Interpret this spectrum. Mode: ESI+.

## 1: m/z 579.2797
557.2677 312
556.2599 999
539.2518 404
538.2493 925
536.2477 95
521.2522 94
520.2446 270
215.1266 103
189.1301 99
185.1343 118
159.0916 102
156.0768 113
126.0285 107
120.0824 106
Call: Low-mass fragments fit 159.0916 C10H11N2+, 156.0768 C6H10N3O2+. Elutes at 4.4 min.

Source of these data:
Source: Mus musculus
Mass spectrometer: maXis 4G
Preparation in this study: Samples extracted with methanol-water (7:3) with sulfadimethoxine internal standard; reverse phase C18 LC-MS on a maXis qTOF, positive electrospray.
Extract: methanol-water (7:3)
Treatment: PLT bile acid gavage
Material: ileum
Project: Bile acids gavage experiment
Keywords: bile acids, mice
